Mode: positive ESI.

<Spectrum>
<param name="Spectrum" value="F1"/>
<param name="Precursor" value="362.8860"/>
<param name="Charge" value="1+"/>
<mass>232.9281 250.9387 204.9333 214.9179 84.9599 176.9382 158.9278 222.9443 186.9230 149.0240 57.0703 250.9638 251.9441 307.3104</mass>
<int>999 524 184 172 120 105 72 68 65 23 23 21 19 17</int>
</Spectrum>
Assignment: Likely inorganic or metal-containing ion. (p = 0.80). Retention time: 8.5 min.

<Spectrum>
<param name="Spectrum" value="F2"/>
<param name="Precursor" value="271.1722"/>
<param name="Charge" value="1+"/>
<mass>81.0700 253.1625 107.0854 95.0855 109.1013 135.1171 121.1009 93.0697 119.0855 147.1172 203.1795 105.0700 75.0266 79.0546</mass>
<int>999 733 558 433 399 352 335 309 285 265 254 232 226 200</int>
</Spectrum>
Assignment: Likely formula C15H26O2S ([M+H]+, ion C15H27O2S+). (p = 0.82). Retention time: 2.8 min.
Peak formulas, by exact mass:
253.1625 C15H25OS+
203.1795 C15H23+
147.1172 C11H15+
135.1171 C10H15+
121.1009 C9H13+
119.0855 C9H11+
109.1013 C8H13+
107.0854 C8H11+
105.0700 C8H9+
95.0855 C7H11+
93.0697 C7H9+
81.0700 C6H9+
79.0546 C6H7+
75.0266 C3H7S+

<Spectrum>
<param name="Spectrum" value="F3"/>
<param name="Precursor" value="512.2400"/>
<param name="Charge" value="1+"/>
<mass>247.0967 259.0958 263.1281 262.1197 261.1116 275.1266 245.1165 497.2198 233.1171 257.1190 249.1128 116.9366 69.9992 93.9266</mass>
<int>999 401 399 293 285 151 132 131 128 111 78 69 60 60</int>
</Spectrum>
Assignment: Ranked ion formulas (unconfirmed): C25H39NO8P+ (88% of fragment height). Retention time: 6.2 min.

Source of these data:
Source given for the study: environmental samples
MS platform: Q Exactive
Study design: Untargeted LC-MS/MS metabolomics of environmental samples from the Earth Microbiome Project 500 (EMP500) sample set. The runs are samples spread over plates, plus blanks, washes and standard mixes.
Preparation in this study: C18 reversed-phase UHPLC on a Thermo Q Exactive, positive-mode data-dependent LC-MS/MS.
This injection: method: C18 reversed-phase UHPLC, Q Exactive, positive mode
Dataset: EMP 500 Metabolomics
Keywords: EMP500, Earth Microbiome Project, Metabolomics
